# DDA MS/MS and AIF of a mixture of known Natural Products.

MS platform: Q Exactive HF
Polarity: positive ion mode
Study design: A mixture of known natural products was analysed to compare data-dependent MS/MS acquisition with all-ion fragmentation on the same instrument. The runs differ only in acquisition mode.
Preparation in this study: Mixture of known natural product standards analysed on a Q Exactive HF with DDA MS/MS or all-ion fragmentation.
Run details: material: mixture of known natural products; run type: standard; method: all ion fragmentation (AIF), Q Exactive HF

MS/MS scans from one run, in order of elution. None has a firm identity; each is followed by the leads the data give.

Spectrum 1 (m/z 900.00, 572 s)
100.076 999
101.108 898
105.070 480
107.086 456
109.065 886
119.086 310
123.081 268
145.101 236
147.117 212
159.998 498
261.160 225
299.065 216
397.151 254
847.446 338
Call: Fragments with one fitting formula: 147.117 C11H15+, 145.101 C11H13+, 123.081 C8H11O+, 119.086 C9H11+, 109.065 C7H9O+, 107.086 C8H11+, 105.070 C8H9+, 101.108 C5H13N2+, 100.076 C5H10NO+. No formula scored well. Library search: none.

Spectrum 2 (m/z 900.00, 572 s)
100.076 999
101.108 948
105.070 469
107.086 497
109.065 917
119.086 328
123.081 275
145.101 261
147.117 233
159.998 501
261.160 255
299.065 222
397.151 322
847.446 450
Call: Fragments with one fitting formula: 147.117 C11H15+, 145.101 C11H13+, 123.081 C8H11O+, 119.086 C9H11+, 109.065 C7H9O+, 107.086 C8H11+, 105.070 C8H9+, 101.108 C5H13N2+, 100.076 C5H10NO+. No formula scored well. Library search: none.

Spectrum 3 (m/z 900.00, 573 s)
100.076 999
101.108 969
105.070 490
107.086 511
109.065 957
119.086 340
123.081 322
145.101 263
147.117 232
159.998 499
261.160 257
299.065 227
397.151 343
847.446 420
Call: Fragments with one fitting formula: 147.117 C11H15+, 145.101 C11H13+, 123.081 C8H11O+, 119.086 C9H11+, 109.065 C7H9O+, 107.086 C8H11+, 105.070 C8H9+, 101.108 C5H13N2+, 100.076 C5H10NO+. No formula scored well. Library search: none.

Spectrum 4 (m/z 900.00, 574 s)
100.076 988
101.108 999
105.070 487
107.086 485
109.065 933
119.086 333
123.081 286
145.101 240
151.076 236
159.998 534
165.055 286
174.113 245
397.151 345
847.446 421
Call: Fragments with one fitting formula: 174.113 C8H16NO3+, 151.076 C9H11O2+, 145.101 C11H13+, 123.081 C8H11O+, 119.086 C9H11+, 109.065 C7H9O+, 107.086 C8H11+, 105.070 C8H9+, 101.108 C5H13N2+, 100.076 C5H10NO+. No formula scored well. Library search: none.

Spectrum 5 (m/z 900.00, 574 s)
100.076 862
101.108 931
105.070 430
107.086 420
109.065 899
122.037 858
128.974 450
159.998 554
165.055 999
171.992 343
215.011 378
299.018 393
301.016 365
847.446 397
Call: Fragments with one fitting formula: 109.065 C7H9O+, 107.086 C8H11+, 105.070 C8H9+, 101.108 C5H13N2+, 100.076 C5H10NO+. No formula scored well. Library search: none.

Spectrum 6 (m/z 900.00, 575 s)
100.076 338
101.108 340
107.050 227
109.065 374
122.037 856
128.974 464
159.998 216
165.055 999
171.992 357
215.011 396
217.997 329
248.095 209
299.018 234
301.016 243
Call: Fragments with one fitting formula: 109.065 C7H9O+, 107.050 C7H7O+, 101.108 C5H13N2+, 100.076 C5H10NO+. No formula scored well. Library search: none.

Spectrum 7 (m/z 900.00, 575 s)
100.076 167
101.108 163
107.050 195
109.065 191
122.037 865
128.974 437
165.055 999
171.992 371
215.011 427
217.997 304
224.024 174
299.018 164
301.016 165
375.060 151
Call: Fragments with one fitting formula: 109.065 C7H9O+, 107.050 C7H7O+, 101.108 C5H13N2+, 100.076 C5H10NO+. No formula scored well. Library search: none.

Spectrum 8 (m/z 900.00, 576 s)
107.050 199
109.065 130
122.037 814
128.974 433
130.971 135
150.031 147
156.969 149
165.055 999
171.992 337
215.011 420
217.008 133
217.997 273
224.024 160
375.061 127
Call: Fragments with one fitting formula: 109.065 C7H9O+, 107.050 C7H7O+. No formula scored well. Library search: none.
